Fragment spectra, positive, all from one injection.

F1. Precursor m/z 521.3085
- Dominant: 521.3102 [C27H46NaO8+ precursor]
- Major: 309.2820 [C20H37O2+] 465.2469 [C23H38NaO8+ (C4H8 lost)] 519.3750 123.0406 519.2848 191.0686 [C9H12NaO3+] 123.1170 [C9H15+] 97.0644 [C6H9O+] 181.0843 [C8H14NaO3+]
Annotation: Ion C27H46NaO8+, likely [M+Na]+ of C27H46O8; structure open. A better scan would help confirm this. tR 6.3 min.

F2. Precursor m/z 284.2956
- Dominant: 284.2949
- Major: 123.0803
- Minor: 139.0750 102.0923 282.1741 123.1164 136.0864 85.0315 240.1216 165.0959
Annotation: Ion C18H38NO+, likely [M+H]+ of C18H37NO; structure open. tR 6.4 min.

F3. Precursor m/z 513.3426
- Dominant: 181.0499 [C9H9O4+] 207.0657 [C11H11O4+] 163.0756 [C10H11O2+] 161.0600 [C10H9O2+] 235.0613 [C12H11O5+]
- Major: 253.0714 [C12H13O6+] 225.0770 [C11H13O5+] 179.0707 [C10H11O3+] 209.0814 133.0653 [C9H9O+]
Annotation: Ion C28H49O8+, likely [M+H]+ of C28H48O8; structure open. tR 6.4 min.

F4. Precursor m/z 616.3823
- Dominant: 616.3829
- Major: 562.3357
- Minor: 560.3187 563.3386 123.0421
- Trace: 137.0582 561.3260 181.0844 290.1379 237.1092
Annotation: Precursor loses C4H8 to 560.3187. Tentative formulas, best first: C33H55NNaO8+ 0.14. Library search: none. tR 6.4 min.

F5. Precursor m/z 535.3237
- Dominant: 535.3251 [C28H48NaO8+ precursor]
- Minor: 479.2607 [C24H40NaO8+ (C4H8 lost)] 123.0432 532.3989
- Trace: 533.3738 293.1353 209.0798 193.0840 [C9H14NaO3+] 480.2708 [C24H41NaO8+•] 213.0753
Annotation: Ion C28H48NaO8+, likely [M+Na]+ of C28H48O8; structure open. Another ion of the same compound would help confirm this. tR 6.4 min.

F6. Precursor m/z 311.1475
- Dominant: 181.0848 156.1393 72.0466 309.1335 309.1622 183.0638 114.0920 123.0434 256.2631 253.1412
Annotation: Tentative composition C14H24NaO6+. A better scan would help confirm this. tR 6.5 min.

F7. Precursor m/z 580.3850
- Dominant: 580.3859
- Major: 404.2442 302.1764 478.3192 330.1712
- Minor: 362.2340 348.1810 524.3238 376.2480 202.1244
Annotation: Precursor loses C4H8 to 524.3238. Tentative formulas, best first: C32H54NO8+ 0.51. Assuming C32H54NO8+: fragment formulas: 524.3238 C28H46NO8+, 478.3192 C27H44NO6+, 404.2442 C23H34NO5+, 376.2480 C22H34NO4+, 362.2340 C21H32NO4+, 348.1810 C19H26NO5+, 302.1764 C18H24NO3+, 202.1244 C13H16NO+. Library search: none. tR 6.5 min.

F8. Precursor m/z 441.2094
- Dominant: 137.0573 181.0494 [C9H9O4+] 123.0425 195.1002 [C9H16NaO3+] 237.1107
- Major: 223.0939 [C10H16NaO4+] 181.0824 209.0797 123.0816 [C8H11O+] 311.1438
Annotation: Ion C20H34NaO9+, likely [M+Na]+ of C20H34O9; structure open. A better scan would help confirm this. tR 6.6 min.

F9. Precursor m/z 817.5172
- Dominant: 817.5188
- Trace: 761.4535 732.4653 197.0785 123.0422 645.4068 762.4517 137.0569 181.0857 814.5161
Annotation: Precursor loses C4H8 to 761.4535. No formula scored well. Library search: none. tR 6.6 min.

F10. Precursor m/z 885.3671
- Dominant: 885.3670 [C53H59O8P2+ precursor] 119.0856 [C9H11+] 767.2889
- Major: 807.3202 [C47H53O8P2+ (C6H6 lost)] 689.2417 [C38H43O8P2+ (C15H16 lost)] 768.2911 649.2102 808.3239
- Minor: 690.2463 377.0567
Annotation: [M+H]+ of C53H58O8P2; best candidate, uncertain: CC(C)(c1ccccc1)c1ccc(OP2(=O)OCC3(CO2)COP(=O)(Oc2ccc(C(C)(C)c4ccccc4)cc2C(C)(C)c2ccccc2)OC3)c(C(C)(C)c2ccccc2)c1. tR 6.6 min.
Candidates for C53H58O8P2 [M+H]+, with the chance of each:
- CC(C)(c1ccccc1)c1ccc(OP2(=O)OCC3(CO2)COP(=O)(Oc2ccc(C(C)(C)c4ccccc4)cc2C(C)(C)c2ccccc2)OC3)c(C(C)(C)c2ccccc2)c1, p=55%
- other, p=45%

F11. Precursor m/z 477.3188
- Dominant: 477.3191 [C26H46NaO6+ precursor]
- Major: 153.0542 [C8H9O3+] 171.0660 [C8H11O4+] 365.1955 [C18H30NaO6+ (C8H16 lost)] 417.2970 [C24H42NaO4+ (C2H4O2 lost)]
- Minor: 125.0596 [C7H9O2+] 475.4124 154.0579 305.1735 [C16H26NaO4+ (C10H20O2 lost)] 172.0689
Annotation: Ion C26H46NaO6+, likely [M+Na]+ of C26H46O6; structure open. tR 6.7 min.
Candidates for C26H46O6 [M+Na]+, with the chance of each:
- CCCCC(CC)COC(=O)C1CCC(OC(C)=O)CC1C(=O)OCC(CC)CCCC (in silico), p=6%
- CCCCC(CC)COC(=O)C1CC(OC(C)=O)CC(C(=O)OCC(CC)CCCC)C1 (in silico), p=4%
- other, p=90%

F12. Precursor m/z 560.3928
- Dominant: 560.3932 [C31H55NNaO6+ precursor]
- Major: 500.3717 [C29H51NNaO4+ (C2H4O2 lost)] 448.2686 [C23H39NNaO6+ (C8H16 lost)]
- Minor: 236.1286 388.2474 [C21H35NNaO4+ (C10H20O2 lost)] 254.1389 449.2730 558.3778 501.3769 123.0429
Annotation: Tentative composition C31H55NNaO6+. A better scan would help confirm this. tR 6.7 min.

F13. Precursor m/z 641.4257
- Dominant: 289.1443 [C17H21O4+] 317.1395 [C18H21O5+] 215.0710 [C13H11O3+]
- Major: 391.2124 233.0822 [C13H13O4+] 261.0769 [C14H13O5+] 363.2179 [C21H31O5+] 187.0760 [C12H11O2+] 243.0665 [C14H11O4+] 261.1495 [C16H21O3+]
Annotation: Tentative composition C35H61O10+. Another ion of the same compound would help confirm this. tR 6.8 min.

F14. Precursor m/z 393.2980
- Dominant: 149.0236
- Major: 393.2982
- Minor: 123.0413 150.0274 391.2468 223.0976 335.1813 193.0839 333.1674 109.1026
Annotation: Tentative composition C22H42NaO4+. A better scan would help confirm this. tR 6.8 min.

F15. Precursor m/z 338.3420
- Dominant: 256.2642 [C16H34NO+ (C6H10 lost)] 135.1178 [C10H15+] 338.3438 [C22H44NO+ precursor] 209.0795 83.0869 [C6H11+] 97.1022 [C7H13+] 107.0860 [C8H11+]
- Major: 121.1006 [C9H13+] 303.3073 [C22H39+ (H2O + NH3 lost)] 95.0860 [C7H11+]
Annotation: Tentatively the lipid FA 22:1 amide (C22H43NO, [M+H]+). tR 6.8 min.

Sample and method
Source: Coniochaeta luteoviridis
Instrument: impact HD
Preparation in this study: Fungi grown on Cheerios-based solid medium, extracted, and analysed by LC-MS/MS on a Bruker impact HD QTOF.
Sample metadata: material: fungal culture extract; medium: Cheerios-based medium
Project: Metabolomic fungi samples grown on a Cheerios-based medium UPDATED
Tags: Metabolomic, fungi, Microbes, Cheerios
Repository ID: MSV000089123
